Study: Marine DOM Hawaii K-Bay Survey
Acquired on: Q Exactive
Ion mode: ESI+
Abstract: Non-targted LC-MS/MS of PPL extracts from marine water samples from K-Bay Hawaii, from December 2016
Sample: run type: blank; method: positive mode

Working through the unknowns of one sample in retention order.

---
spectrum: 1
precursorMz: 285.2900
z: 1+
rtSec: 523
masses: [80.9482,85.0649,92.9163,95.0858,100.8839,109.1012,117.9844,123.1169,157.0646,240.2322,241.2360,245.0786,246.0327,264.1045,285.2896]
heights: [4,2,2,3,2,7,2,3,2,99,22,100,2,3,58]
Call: Ion formula C17H37N2O+; adduct and structure open.

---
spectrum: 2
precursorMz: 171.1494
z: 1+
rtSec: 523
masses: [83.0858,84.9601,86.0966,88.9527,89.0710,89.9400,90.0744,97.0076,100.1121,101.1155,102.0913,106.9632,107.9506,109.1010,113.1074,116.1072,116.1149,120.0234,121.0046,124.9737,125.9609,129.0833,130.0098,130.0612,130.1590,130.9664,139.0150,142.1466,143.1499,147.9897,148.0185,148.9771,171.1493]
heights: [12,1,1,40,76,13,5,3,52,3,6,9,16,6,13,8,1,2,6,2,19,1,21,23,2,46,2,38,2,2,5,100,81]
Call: Ion C9H19N2O+, likely [M+H]+ of C9H18N2O; structure open. Much of the strong signal is not assigned to this ion.

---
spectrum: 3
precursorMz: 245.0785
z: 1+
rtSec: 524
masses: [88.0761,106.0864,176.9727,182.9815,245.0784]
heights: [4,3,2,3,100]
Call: Ion formula probably C12H14NaO4+. A better scan would help confirm this.

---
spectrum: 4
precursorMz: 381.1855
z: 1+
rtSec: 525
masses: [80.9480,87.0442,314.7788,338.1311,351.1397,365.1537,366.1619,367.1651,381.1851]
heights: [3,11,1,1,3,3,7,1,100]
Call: Tentative formulas, best first: C27H25O2+, score 0.65. Under C27H25O2+: main product ions: 365.1537 C26H21O2+, 351.1397 C25H19O2+, 87.0442 C4H7O2+.

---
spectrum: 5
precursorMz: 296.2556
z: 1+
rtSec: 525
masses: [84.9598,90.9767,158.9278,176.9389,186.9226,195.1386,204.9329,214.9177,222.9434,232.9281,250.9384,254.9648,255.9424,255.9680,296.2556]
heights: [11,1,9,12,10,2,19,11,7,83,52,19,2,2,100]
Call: Likely inorganic or metal-containing ion. Estimated probability 0.80.

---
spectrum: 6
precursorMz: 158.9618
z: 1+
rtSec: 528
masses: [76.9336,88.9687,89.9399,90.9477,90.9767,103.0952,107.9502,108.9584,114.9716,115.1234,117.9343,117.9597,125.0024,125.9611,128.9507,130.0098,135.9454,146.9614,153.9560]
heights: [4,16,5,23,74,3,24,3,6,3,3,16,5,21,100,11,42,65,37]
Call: Likely inorganic or metal-containing ion. Estimated probability 0.80.

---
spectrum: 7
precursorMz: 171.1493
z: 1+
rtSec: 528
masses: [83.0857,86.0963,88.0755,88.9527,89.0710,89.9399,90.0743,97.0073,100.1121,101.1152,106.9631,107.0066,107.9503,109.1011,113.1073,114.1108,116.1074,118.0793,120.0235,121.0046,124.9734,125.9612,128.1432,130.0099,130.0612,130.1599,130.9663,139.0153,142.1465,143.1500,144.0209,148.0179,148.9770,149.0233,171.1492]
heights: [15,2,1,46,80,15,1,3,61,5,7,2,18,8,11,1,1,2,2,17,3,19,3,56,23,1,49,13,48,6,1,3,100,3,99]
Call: Ion C9H19N2O+, likely [M+H]+ of C9H18N2O; structure open. Much of the strong signal is not assigned to this ion.

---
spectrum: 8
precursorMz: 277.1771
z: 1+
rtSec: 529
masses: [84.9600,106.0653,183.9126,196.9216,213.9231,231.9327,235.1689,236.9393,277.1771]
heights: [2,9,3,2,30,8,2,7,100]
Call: Ion formula C15H26NaO3+; adduct and structure open. Another ion of the same compound would help confirm this.

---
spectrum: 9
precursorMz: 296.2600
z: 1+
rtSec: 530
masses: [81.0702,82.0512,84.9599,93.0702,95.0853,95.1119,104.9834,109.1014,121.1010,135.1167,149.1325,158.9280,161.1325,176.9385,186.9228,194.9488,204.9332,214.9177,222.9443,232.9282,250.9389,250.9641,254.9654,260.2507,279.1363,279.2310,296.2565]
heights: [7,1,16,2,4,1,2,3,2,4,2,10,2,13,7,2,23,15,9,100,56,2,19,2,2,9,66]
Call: Ion formula probably C18H34NO2+. The call may need more than this one scan. Much of the strong signal is not assigned to this ion.

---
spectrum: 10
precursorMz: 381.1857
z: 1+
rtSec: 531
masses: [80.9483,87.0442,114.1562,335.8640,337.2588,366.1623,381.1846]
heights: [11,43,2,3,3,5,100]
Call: Tentative formulas, best first: C27H25O2+, score 0.37. Low-mass fragments fit 87.0442 C4H7O2+.

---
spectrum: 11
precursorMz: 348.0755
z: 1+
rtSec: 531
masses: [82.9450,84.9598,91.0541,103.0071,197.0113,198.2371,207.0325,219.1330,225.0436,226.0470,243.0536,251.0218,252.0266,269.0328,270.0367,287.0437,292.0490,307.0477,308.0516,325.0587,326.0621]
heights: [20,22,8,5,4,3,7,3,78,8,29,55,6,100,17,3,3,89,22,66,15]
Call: Likely metal adduct ion. Estimated probability 0.64.

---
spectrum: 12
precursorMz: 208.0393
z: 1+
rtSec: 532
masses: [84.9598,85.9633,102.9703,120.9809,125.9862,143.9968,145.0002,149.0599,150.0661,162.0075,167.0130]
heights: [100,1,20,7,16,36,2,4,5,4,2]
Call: Reads as calcium adduct ion (CaC7H10N3O2+). Estimated probability 0.80.

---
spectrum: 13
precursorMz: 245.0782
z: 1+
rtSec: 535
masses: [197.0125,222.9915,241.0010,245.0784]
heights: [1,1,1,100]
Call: Ion formula probably C12H14NaO4+. A better scan would help confirm this.

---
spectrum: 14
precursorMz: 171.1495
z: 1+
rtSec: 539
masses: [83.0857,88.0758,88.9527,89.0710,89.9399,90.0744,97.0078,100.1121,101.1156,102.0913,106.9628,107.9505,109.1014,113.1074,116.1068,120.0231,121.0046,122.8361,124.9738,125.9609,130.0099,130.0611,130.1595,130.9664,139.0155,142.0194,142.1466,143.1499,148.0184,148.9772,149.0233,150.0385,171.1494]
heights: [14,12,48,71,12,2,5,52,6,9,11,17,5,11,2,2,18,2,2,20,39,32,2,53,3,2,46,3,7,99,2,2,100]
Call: Ion C9H19N2O+, likely [M+H]+ of C9H18N2O; structure open. Much of the strong signal is not assigned to this ion.

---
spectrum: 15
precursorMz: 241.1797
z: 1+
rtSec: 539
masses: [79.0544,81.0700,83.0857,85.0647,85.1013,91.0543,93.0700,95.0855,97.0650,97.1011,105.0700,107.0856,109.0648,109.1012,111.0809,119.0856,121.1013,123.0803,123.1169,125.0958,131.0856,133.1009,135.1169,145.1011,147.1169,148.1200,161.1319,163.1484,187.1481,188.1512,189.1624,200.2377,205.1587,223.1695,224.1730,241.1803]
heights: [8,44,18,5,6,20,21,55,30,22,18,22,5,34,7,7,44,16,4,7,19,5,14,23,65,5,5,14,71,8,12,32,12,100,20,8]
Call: A weak lead: FA 14:2;O, C14H24O3, [M+H]+. Estimated probability 0.50.
Fragment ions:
  241.1803 C14H25O3+ precursor
  223.1695 C14H23O2+ (H2O lost)
  205.1587 C14H21O+ (2 H2O lost)
  187.1481 C14H19+ (3 H2O lost)
  163.1484 C12H19+ (C2H6O3 lost)
  161.1319 C12H17+ (C2H8O3 lost)
  147.1169 C11H15+ (C3H10O3 lost)
  145.1011 C11H13+ (C3H12O3 lost)
  135.1169 C10H15+ (C4H10O3 lost)
  131.0856 C10H11+ (C4H14O3 lost)
  125.0958 C8H13O+ (C6H12O2 lost)
  123.1169 C9H15+ (C5H10O3 lost)
  123.0803 C8H11O+ (C6H14O2 lost)
  121.1013 C9H13+ (C5H12O3 lost)
  119.0856 C9H11+ (C5H14O3 lost)
  111.0809 C7H11O+ (C7H14O2 lost)
  109.1012 C8H13+ (C6H12O3 lost)
  109.0648 C7H9O+ (C7H16O2 lost)
  107.0856 C8H11+ (C6H14O3 lost)
  105.0700 C8H9+ (C6H16O3 lost)
  97.1011 C7H13+ (C7H12O3 lost)
  97.0650 C6H9O+ (C8H16O2 lost)
  95.0855 C7H11+ (C7H14O3 lost)
  93.0700 C7H9+ (C7H16O3 lost)
  91.0543 C7H7+ (C7H18O3 lost)
  85.1013 C6H13+ (C8H12O3 lost)
  85.0647 C5H9O+ (C9H16O2 lost)
  83.0857 C6H11+ (C8H14O3 lost)
  81.0700 C6H9+ (C8H16O3 lost)
  79.0544 C6H7+ (C8H18O3 lost)
